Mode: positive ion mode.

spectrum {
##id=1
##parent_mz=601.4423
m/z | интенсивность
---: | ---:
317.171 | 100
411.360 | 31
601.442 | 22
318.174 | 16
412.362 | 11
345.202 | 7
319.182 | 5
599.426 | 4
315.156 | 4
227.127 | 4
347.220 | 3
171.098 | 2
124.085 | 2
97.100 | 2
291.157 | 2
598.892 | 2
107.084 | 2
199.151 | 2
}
Tentative composition C37H61O6+. This scan alone may not settle the call. Much of the strong signal is not assigned to this ion. Retention 9.0 min.

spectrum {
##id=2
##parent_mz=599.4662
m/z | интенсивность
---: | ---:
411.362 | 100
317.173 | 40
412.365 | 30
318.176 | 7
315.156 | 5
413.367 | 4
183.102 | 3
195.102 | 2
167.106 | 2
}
Ion C38H63O5+, likely [M+H]+ of C38H62O5; structure open. Estimated probability 0.73. Retention 9.1 min.
Possible structures for C38H62O5 [M+H]+ (probability): 0.15 CCC(CCC(C)C1CCC2C3C(=O)C=C4CC(OC(=O)CCCCCCCC(=O)O)CCC4(C)C3CCC12C)C(C)C (in silico); 0.85 none of these

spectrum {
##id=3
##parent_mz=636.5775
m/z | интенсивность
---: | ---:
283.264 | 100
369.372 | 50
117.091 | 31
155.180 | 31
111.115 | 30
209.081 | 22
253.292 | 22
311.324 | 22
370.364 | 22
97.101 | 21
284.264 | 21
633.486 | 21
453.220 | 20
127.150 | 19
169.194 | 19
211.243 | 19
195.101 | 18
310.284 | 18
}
Tentative composition C36H78NO7+. This scan alone may not settle the call. Retention 9.9 min.

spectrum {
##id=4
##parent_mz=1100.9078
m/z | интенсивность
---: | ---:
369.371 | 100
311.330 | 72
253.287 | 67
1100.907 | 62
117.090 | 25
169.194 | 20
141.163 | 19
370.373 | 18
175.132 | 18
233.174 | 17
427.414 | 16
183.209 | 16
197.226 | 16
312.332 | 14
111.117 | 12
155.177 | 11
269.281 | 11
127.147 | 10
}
Fragments: 369.371 C24H49O2+, 311.330 C21H43O+, 169.194 C12H25+, 117.090 C6H13O2+. Ion C60H126NO15+, likely [M+NH4]+ of C60H122O15; structure open. Estimated probability 0.81. Retention 9.5 min.
Possible structures for C60H122O15 [M+NH4]+ (probability): 0.13 CCCCCCCCCCCCCCCCCCOCC(C)OCC(C)OCC(C)OCC(C)OCC(C)OCC(C)OCC(C)OCC(C)OCC(C)OCC(C)OCC(C)OCC(C)OCC(C)OCC(C)O (in silico); 0.04 CCCCCCCCCCCCCCCCCCOC(C)COC(C)COC(C)COC(C)COC(C)COC(C)COC(C)COC(C)COC(C)COC(C)COC(C)COC(C)COC(C)COC(C)CO (in silico); 0.83 none of these

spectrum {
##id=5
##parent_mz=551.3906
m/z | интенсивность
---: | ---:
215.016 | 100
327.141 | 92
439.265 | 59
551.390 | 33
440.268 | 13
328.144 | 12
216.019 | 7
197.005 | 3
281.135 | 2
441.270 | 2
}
Ion C30H56NaO7+, likely [M+Na]+ of C30H56O7; structure open. Estimated probability 0.84. Retention 9.0 min.
Possible structures for C30H56O7 [M+Na]+ (probability): 0.10 tris(2-ethylhexyl) 2-hydroxypropane-1,2,3-tricarboxylate, CCCCC(CC)COC(=O)CC(O)(CC(=O)OCC(CC)CCCC)C(=O)OCC(CC)CCCC; 0.07 trioctan-3-yl 2-hydroxypropane-1,2,3-tricarboxylate, CCCCCC(CC)OC(=O)CC(O)(CC(=O)OC(CC)CCCCC)C(=O)OC(CC)CCCCC; 0.06 CC(C)(C)CC(C)(C)OC(=O)CC(O)(CC(=O)OC(C)(C)CC(C)(C)C)C(=O)OC(C)(C)CC(C)(C)C; 0.05 trioctan-4-yl 2-hydroxypropane-1,2,3-tricarboxylate, CCCCC(CCC)OC(=O)CC(O)(CC(=O)OC(CCC)CCCC)C(=O)OC(CCC)CCCC; 0.04 trioctan-2-yl 2-hydroxypropane-1,2,3-tricarboxylate, CCCCCCC(C)OC(=O)CC(O)(CC(=O)OC(C)CCCCCC)C(=O)OC(C)CCCCCC; 0.68 none of these

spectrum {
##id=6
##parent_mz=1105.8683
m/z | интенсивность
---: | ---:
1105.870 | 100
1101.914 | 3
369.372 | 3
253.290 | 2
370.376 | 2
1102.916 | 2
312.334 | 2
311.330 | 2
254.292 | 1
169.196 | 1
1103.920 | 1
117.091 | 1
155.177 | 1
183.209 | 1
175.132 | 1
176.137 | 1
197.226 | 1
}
Tentative composition C60H122NaO15+. This ion alone may not settle the call. Retention 9.3 min.

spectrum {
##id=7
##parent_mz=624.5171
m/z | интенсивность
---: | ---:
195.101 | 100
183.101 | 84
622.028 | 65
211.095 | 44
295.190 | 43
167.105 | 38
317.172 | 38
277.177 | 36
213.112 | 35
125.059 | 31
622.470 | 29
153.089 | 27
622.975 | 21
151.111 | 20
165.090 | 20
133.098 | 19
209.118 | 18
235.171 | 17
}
Tentative composition C37H70NO6+. This scan alone may not settle the call. Retention 9.5 min.

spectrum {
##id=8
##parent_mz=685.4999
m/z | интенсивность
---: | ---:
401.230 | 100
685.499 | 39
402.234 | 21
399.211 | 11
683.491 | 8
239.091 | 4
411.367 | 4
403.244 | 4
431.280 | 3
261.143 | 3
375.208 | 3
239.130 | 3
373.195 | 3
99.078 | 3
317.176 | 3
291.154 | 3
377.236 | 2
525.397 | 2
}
Tentative composition C40H70NaO7+. Estimated probability 0.64. Retention 9.4 min.

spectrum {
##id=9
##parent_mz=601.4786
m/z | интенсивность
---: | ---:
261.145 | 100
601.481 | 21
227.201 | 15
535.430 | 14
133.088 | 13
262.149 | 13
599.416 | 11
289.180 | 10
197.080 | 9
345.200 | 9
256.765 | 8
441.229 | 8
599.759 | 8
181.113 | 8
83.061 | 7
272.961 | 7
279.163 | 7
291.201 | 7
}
Small ions: 83.061 C4H7N2+. Retention 9.7 min.

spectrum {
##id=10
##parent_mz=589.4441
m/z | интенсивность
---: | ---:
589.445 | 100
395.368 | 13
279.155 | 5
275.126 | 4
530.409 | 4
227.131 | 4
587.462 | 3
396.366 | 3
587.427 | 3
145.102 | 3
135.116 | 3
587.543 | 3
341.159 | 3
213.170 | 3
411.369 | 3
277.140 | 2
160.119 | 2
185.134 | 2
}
Tentative composition C36H61O6+. This scan alone may not settle the call. Retention 9.3 min.

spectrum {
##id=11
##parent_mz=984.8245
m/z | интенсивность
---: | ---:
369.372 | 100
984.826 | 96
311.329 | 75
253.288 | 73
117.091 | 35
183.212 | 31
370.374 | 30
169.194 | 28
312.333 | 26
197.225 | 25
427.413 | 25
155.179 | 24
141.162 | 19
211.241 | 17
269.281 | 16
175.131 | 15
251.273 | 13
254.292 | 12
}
Small ions: 155.179 C11H23+. Retention 9.0 min.

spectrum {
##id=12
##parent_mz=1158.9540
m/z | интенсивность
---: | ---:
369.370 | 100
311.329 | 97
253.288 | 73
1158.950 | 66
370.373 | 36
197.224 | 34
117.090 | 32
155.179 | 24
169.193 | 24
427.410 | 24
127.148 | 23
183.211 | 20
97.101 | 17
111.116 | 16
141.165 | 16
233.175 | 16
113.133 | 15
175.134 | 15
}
Tentative composition C63H132NO16+. Estimated probability 0.67. Retention 9.9 min.
Possible structures for C63H128O16 [M+NH4]+ (probability): 0.12 CCCCCCCCCCCCCCCCCCOC(C)COC(C)COC(C)COC(C)COC(C)COC(C)COC(C)COC(C)COC(C)COC(C)COC(C)COC(C)COC(C)COC(C)COC(C)CO; 0.11 CCCCCCCCCCCCCCCCCCOCC(C)OCC(C)OCC(C)OCC(C)OCC(C)OCC(C)OCC(C)OCC(C)OCC(C)OCC(C)OCC(C)OCC(C)OCC(C)OCC(C)OCC(C)O (in silico); 0.77 none of these

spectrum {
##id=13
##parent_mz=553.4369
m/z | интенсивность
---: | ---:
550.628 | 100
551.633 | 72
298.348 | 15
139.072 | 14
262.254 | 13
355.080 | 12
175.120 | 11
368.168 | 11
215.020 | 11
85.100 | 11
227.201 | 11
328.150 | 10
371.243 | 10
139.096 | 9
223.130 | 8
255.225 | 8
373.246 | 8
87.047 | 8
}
Not annotated. Retention 9.1 min.

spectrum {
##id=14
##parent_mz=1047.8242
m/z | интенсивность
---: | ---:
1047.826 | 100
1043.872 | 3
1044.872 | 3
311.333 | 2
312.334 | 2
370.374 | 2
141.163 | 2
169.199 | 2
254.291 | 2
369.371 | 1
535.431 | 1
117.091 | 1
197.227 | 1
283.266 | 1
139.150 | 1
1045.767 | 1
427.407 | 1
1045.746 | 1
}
Tentative composition C57H116NaO14+. This ion alone may not settle the call. Retention 9.7 min.

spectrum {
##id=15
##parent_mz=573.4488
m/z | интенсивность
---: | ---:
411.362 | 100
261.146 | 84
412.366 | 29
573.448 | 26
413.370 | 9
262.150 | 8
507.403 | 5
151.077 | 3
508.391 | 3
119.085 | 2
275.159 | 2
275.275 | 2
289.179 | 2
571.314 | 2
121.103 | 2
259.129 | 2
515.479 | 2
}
Tentative composition C36H61O5+. This scan alone may not settle the call. Retention 9.2 min.

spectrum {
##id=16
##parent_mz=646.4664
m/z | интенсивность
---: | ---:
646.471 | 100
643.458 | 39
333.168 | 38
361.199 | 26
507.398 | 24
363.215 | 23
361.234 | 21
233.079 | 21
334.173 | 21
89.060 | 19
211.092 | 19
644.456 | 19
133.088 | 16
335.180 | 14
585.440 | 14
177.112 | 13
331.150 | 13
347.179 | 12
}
Small ions: 89.060 C4H9O2+. Often a marker: 89.060 (polyethylene glycol unit); isomers are possible. Retention 9.2 min.

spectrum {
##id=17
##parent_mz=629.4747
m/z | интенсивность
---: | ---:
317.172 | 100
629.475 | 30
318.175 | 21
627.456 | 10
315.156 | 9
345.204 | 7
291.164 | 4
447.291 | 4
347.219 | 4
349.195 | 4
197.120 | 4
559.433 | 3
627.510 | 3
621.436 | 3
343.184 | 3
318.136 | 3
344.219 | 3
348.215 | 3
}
Tentative composition C37H66NaO6+. This ion alone may not settle the call. Estimated probability 0.66. Retention 9.4 min.

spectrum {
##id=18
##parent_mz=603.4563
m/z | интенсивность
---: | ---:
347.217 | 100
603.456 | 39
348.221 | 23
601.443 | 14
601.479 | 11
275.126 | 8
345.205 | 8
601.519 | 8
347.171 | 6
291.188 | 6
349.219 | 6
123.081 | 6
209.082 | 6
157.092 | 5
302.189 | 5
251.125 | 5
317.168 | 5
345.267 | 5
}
Tentative composition C35H64NaO6+. This scan alone may not settle the call. Estimated probability 0.73. Retention 9.5 min.

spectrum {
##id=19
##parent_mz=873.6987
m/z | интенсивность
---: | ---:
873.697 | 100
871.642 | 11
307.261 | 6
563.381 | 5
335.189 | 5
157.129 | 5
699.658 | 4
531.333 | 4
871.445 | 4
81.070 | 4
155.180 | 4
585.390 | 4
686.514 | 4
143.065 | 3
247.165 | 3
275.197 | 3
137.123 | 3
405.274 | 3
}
Small ions: 155.180 C11H23+, 81.070 C6H9+. Retention 9.8 min.

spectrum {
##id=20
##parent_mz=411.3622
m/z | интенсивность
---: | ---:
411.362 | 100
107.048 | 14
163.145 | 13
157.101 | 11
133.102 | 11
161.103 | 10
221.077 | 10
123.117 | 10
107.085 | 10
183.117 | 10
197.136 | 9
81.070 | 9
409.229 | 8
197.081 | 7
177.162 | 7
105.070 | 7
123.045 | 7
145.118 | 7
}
Tentative composition C29H47O+. Retention 9.6 min.

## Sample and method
Organism: Homo sapiens
MS platform: maXis
This injection: method: reverse phase C18, ESI positive, maXis Impact HD; treatment: immunosuppressant therapy after organ transplant; clinical group: transplant recipients, chronic illness; side: Right; material: hand skin swab; extract: methanol 100%; time: clinic visit
Dataset: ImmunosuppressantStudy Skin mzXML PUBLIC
